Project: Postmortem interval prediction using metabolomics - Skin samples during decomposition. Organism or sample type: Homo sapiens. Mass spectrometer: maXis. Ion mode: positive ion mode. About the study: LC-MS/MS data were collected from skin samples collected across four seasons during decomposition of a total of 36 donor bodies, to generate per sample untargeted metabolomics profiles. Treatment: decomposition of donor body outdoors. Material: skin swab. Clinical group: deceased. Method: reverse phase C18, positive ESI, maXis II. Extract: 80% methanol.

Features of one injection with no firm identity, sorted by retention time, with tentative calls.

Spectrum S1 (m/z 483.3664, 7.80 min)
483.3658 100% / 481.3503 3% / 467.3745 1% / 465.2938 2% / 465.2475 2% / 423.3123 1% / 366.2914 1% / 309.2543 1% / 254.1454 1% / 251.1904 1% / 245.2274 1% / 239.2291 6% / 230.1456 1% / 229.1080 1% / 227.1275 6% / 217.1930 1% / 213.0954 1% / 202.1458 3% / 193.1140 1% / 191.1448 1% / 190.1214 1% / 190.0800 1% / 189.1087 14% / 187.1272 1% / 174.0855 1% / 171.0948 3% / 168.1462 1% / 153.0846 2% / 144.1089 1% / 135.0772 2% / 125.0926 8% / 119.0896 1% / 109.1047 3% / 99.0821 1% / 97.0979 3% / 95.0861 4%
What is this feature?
Tentative composition C28H51O6+. Another ion of the same compound would help confirm this.

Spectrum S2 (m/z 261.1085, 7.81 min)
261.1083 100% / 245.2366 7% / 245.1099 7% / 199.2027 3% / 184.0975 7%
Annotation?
Tentative composition C13H18NaO4+. Another ion of the same compound would help confirm this.

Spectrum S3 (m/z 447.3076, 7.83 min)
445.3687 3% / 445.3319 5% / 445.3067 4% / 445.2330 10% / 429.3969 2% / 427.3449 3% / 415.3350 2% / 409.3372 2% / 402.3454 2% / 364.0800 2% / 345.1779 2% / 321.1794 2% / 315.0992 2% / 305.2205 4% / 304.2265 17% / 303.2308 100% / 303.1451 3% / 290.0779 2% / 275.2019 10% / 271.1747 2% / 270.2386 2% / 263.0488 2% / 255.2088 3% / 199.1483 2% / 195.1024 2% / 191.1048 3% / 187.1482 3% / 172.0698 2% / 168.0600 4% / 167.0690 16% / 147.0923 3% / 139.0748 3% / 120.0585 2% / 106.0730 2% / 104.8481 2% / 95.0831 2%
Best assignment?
Tentative composition C25H44NaO5+. Confidence 0.64.
Peak assignments: 275.2019 C18H27O2+ (loss of C7H17NaO3)

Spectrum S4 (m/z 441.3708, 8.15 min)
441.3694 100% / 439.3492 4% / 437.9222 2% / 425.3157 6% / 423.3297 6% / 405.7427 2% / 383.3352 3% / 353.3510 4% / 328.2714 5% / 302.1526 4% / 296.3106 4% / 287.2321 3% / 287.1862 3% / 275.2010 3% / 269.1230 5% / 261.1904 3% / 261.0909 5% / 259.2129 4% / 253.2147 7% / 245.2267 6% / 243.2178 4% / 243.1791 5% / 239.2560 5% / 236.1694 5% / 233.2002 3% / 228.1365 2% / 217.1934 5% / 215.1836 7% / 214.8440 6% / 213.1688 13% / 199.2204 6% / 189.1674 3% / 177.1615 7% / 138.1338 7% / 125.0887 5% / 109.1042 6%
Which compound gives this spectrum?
Tentative composition C30H49O2+. This scan alone may not settle the call.

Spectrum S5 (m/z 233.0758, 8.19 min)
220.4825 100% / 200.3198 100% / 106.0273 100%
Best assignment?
Tentative composition C11H14NaO4+. Another ion of the same compound would help confirm this.

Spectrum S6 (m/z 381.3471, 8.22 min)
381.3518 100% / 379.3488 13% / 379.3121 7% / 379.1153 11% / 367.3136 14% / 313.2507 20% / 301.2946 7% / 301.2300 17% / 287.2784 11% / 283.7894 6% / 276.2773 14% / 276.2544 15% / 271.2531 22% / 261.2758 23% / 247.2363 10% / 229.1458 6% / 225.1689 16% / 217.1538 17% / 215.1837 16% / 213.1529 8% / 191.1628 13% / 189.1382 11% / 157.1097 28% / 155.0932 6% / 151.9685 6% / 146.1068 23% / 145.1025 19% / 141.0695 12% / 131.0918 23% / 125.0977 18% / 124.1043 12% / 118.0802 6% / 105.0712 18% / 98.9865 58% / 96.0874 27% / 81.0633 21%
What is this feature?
Tentative composition C28H45+. This scan alone may not settle the call. Some main peaks are unassigned, so the spectrum may be mixed.

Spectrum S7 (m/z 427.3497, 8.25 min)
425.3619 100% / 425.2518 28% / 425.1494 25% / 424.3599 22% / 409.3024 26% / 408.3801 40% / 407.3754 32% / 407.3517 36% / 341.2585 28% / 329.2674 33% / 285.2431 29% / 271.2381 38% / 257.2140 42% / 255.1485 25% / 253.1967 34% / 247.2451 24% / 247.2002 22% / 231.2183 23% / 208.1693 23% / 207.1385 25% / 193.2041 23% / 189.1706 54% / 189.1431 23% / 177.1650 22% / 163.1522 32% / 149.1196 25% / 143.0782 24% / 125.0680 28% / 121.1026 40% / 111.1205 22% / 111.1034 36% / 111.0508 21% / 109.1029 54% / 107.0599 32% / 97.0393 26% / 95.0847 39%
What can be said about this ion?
Fragments with one fitting formula: 121.1026 C9H13+, 109.1029 C8H13+.

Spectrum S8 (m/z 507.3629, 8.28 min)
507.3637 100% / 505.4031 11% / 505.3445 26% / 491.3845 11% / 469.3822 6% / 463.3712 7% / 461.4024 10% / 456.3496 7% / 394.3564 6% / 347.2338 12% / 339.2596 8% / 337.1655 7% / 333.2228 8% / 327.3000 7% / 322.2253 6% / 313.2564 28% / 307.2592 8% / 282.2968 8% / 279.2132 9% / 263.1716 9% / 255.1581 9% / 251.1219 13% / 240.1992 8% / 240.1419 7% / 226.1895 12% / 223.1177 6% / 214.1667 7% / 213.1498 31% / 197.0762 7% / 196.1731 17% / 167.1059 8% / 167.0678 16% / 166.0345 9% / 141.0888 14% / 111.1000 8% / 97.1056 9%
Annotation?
Mass differences fit CO2 to 463.3712, C6H12O6 to 327.3000.

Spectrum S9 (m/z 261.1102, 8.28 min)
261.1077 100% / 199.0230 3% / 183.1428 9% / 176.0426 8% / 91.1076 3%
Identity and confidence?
Tentative composition C13H18NaO4+. Another ion of the same compound would help confirm this.

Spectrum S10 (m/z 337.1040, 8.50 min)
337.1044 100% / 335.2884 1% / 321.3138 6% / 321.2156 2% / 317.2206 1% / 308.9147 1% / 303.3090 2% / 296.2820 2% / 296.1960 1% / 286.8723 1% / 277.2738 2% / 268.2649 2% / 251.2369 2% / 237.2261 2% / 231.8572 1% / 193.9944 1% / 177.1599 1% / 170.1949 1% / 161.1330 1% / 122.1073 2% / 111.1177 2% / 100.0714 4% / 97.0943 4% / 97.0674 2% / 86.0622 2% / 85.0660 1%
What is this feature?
Tentative composition C18H18NaO5+. Another ion of the same compound would help confirm this.

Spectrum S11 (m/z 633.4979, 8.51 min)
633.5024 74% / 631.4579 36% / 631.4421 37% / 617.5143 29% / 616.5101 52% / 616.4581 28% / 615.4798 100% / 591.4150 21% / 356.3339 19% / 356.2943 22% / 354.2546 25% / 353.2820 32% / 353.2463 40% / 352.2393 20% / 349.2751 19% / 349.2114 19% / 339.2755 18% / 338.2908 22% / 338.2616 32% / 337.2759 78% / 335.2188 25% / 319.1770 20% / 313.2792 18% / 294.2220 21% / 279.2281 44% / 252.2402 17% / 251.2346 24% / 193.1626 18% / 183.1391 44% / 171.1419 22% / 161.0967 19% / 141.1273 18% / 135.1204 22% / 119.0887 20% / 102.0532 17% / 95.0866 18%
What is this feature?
Tentative composition C34H69N2O8+. This scan alone may not settle the call.

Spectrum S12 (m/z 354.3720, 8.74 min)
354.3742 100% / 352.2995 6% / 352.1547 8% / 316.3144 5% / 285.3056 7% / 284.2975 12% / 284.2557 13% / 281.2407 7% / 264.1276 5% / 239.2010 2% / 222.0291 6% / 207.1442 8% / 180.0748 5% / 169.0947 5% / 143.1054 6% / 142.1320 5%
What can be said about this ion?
Tentative composition C23H48NO+. This scan alone may not settle the call.

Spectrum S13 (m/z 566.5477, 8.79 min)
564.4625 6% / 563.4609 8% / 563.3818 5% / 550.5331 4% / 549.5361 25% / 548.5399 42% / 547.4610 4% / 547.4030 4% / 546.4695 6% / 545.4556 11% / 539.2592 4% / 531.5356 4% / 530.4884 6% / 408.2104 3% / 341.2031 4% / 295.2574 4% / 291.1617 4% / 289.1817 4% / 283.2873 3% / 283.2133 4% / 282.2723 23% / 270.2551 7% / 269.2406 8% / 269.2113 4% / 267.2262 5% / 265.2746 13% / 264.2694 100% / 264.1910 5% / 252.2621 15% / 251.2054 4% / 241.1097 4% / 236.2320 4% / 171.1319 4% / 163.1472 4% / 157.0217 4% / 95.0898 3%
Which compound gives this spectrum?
Probably Cer 36:1;O2, C36H71NO3, as [M+H]+. Confidence 0.75.
Peak assignments: 163.1472 C12H19+ | 264.2694 C18H34N+ | 269.2113 C16H29O3+ | 548.5399 C36H70NO2+ (loss of H2O)

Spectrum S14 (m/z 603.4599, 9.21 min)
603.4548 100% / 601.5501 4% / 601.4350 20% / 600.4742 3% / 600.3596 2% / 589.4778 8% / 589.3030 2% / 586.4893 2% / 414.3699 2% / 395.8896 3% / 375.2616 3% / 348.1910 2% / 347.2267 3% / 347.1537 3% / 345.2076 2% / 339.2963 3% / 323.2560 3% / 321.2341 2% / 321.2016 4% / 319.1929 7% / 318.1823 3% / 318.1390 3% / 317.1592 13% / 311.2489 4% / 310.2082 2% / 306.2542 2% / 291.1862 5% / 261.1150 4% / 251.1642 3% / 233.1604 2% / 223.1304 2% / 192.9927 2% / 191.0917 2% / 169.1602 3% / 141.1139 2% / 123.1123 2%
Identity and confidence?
Tentative composition C35H64NaO6+. Another ion of the same compound would help confirm this.

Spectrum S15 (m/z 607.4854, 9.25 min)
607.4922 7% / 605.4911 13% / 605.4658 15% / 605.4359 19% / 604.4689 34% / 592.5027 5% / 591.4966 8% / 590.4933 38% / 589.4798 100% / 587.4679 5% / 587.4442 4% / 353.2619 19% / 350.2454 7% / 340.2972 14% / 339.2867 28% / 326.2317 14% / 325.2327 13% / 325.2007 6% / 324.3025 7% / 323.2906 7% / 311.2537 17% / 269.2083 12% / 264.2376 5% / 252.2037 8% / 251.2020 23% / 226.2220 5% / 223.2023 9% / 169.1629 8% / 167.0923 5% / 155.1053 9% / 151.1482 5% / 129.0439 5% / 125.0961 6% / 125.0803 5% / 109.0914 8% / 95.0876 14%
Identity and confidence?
Tentative composition C37H67O6+. This scan alone may not settle the call. Confidence 0.77.
Peak assignments: 125.0961 C8H13O+ | 151.1482 C11H19+ | 155.1053 C9H15O2+ | 167.0923 C6H15O5+ | 251.2020 C16H27O2+ | 269.2083 C16H29O3+ | 325.2007 C18H29O5+ | 339.2867 C21H39O3+ | 589.4798 C37H65O5+ (loss of H2O) | 607.4922 precursor

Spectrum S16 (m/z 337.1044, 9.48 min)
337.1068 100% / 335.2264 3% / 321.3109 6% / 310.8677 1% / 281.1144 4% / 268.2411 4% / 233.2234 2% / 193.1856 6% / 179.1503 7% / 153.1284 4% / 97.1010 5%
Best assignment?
Tentative composition C18H18NaO5+. Another ion of the same compound would help confirm this.
